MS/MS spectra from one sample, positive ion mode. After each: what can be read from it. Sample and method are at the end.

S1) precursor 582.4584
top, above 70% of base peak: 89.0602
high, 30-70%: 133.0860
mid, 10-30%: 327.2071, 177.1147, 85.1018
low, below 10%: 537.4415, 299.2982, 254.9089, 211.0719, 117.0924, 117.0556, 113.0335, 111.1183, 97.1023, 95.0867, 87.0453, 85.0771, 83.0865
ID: Tentatively CCCCCCCCCCCCCCCC(=O)OCCOCCOCCOCCOCCOCCOCCO or a related isomer (C30H60O9, [M+NH4]+). A better scan would help confirm this. Elutes at 358 s.
Peaks:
83.0865 C6H11+
85.1018 C6H13+
87.0453 C4H7O2+
89.0602 C4H9O2+
97.1023 C7H13+
117.0556 C5H9O3+
117.0924 C6H13O2+
133.0860 C6H13O3+
177.1147 C11H15NO+•
Structure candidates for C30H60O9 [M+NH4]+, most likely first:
65% CCCCCCCCCCCCCCCC(=O)OCCOCCOCCOCCOCCOCCOCCO
35% none of these

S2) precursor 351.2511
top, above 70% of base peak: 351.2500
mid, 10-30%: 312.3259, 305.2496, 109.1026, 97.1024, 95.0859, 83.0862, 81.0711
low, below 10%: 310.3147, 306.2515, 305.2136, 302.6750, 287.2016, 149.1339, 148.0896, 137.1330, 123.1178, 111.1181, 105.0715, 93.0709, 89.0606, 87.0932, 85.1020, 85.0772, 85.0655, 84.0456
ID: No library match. Formula: undetermined. Small ions: 149.1339 C11H17+, 137.1330 C10H17+, 123.1178 C9H15+, 95.0859 C7H11+, 93.0709 C7H9+, 89.0606 C4H9O2+, 85.1020 C6H13+, 85.0655 C5H9O+, 83.0862 C6H11+. Elutes at 364 s.

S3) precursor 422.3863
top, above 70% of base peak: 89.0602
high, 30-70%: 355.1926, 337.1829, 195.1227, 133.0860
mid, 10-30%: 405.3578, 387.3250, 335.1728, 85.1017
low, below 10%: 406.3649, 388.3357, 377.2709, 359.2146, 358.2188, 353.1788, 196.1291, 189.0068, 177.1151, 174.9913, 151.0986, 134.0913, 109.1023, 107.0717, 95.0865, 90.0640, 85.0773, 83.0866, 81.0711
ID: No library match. Formula: undetermined. Small ions: 151.0986 C7H11N4+, 95.0865 C7H11+, 89.0602 C4H9O2+, 85.1017 C6H13+. Possible markers: 89.0602 (polyethylene glycol unit). Elutes at 354 s.

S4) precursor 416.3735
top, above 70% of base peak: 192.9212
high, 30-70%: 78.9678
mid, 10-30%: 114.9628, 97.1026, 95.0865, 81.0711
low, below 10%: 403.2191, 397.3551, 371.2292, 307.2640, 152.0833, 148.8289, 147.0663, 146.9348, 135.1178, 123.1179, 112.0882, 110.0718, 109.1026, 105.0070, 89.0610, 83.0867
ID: Ion formula probably C24H50NO4+. This ion alone may not settle the call. Some main peaks are unassigned, so the spectrum may be mixed. Elutes at 364 s.

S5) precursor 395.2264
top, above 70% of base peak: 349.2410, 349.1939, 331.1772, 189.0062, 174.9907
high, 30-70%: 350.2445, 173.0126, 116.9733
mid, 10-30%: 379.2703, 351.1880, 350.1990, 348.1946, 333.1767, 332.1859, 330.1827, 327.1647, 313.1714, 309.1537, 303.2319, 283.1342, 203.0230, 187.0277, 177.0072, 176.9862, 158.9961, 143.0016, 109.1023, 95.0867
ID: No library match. Formula: undetermined. Precursor loses C5H8 to 327.1647. Small ions: 109.1023 C8H13+. Elutes at 358 s.

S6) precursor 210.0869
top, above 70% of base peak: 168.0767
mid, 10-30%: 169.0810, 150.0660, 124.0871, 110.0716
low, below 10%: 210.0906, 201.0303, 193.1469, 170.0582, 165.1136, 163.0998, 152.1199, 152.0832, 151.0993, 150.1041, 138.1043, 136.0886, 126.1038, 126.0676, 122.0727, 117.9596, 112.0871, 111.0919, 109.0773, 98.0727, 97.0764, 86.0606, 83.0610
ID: Ion formula probably C9H12N3O3+. Elutes at 360 s.
Peaks:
83.0610 C4H7N2+ (loss of C5H5NO3)
86.0606 C4H8NO+ (loss of C5H4N2O2)
97.0764 C5H9N2+ (loss of C4H3NO3)
110.0716 C5H8N3+ (loss of C4H4O3)
111.0919 C6H11N2+ (loss of C3HNO3)
112.0871 C5H10N3+ (loss of C4H2O3)
124.0871 C6H10N3+ (loss of C3H2O3)
150.0660 C7H8N3O+ (loss of C2H4O2)
168.0767 C7H10N3O2+ (loss of C2H2O)
210.0906 C9H12N3O3+ (precursor)

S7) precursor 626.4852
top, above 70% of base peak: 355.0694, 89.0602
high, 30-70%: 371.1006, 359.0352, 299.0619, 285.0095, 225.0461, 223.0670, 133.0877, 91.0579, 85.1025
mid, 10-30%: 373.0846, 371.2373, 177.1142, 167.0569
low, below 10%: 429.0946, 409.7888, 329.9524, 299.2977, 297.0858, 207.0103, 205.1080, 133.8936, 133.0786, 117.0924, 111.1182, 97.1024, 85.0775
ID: Reads as siloxane background ion. Elutes at 358 s.

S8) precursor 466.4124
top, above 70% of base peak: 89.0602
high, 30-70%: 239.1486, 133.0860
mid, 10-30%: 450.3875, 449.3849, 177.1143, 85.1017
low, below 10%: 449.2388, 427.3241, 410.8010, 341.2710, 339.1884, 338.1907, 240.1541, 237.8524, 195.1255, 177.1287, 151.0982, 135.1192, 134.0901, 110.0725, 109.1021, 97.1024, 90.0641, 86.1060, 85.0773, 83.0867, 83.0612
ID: Tentatively CCCCCCCCCCCCCCCOCCOCCOCCOCCOCCO or a related isomer (C25H52O6, [M+NH4]+). Elutes at 353 s.
Peaks:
85.1017 C6H13+
449.3849 C25H53O6+ (loss of NH3)
Structure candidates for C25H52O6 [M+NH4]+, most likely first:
53% CCCCCCCCCCCCCCCOCCOCCOCCOCCOCCO
47% none of these

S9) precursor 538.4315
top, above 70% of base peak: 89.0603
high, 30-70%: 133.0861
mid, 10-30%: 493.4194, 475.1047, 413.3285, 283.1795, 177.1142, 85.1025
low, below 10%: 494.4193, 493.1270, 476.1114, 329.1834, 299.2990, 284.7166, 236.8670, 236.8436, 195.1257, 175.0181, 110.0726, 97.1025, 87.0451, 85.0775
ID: Ion formula probably C28H60NO8+. Elutes at 359 s.
Peaks:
85.1025 C6H13+
97.1025 C7H13+
283.1795 C15H25NO4+•

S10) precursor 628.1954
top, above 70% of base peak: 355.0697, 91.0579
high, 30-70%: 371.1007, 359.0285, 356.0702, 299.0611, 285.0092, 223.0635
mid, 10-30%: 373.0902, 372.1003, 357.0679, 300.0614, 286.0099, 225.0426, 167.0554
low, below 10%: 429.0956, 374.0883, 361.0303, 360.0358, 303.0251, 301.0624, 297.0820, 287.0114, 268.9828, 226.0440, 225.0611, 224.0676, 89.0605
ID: Reads as siloxane background ion. Elutes at 356 s.

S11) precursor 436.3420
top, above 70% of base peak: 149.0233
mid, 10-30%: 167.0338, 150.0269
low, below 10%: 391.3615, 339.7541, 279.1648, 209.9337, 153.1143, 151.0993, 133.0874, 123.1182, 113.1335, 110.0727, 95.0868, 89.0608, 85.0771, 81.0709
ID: Ion C26H46NO4+, likely [M+NH4]+ of C26H42O4; structure open. Elutes at 364 s.
Peaks:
149.0233 C8H5O3+
167.0338 C8H7O4+
Structure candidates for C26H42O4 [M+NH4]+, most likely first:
10% Dinonyl phthalate, CCCCCCCCCOC(=O)c1ccccc1C(=O)OCCCCCCCCC
3% dinonan-2-yl benzene-1,3-dicarboxylate, CCCCCCCC(C)OC(=O)c1cccc(C(=O)OC(C)CCCCCCC)c1
3% Di(2,6-dimethyl-4-heptyl) phthalate, CC(C)CC(CC(C)C)OC(=O)c1ccccc1C(=O)OC(CC(C)C)CC(C)C
84% none of these

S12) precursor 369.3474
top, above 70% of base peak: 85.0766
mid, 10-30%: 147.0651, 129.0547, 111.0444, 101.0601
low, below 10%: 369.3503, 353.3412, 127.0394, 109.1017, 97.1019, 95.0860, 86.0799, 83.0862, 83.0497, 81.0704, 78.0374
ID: Ion formula probably C22H45N2O2+. Elutes at 363 s.
Peaks:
85.0766 C4H9N2+
101.0601 C5H9O2+
111.0444 C6H7O2+
369.3503 C22H45N2O2+ (precursor)
Structure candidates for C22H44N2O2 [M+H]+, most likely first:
17% CCCCCCCCCCCCCCCCCC(=O)NCCCC(N)=O (in silico)
83% none of these

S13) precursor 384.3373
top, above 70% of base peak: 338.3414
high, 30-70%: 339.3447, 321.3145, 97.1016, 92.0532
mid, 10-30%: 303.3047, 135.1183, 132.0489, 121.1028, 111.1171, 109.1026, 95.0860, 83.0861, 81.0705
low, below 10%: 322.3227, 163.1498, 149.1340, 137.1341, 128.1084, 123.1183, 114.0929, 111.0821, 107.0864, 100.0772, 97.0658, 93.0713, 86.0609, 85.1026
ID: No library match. Formula: undetermined. Small ions: 111.1171 C8H15+, 97.1016 C7H13+, 97.0658 C6H9O+, 95.0860 C7H11+, 83.0861 C6H11+, 81.0705 C6H9+. Elutes at 355 s.

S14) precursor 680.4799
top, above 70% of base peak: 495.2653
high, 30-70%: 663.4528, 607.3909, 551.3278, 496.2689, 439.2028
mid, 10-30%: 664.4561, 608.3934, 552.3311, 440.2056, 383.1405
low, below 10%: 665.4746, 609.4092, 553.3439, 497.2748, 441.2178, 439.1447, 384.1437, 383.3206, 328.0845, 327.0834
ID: Ion formula probably C42H67NO4P+. A better scan would help confirm this. Elutes at 364 s.

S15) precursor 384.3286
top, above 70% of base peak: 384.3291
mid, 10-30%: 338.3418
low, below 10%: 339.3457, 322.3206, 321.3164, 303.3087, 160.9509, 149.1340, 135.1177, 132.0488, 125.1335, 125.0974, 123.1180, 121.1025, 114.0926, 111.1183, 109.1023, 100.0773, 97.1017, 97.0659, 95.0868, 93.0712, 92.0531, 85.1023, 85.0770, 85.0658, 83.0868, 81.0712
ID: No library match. Formula: undetermined. Small ions: 135.1177 C10H15+, 125.1335 C9H17+, 125.0974 C8H13O+, 123.1180 C9H15+, 109.1023 C8H13+, 97.1017 C7H13+, 97.0659 C6H9O+, 85.0770 C4H9N2+, 85.0658 C5H9O+. Elutes at 359 s.

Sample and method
Sample origin: Homo sapiens
MS platform: Q Exactive
Preparation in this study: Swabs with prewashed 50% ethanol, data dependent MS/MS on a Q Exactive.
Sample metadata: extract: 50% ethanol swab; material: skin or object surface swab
Dataset: MS Group 4 Person 4.1 through 4.4
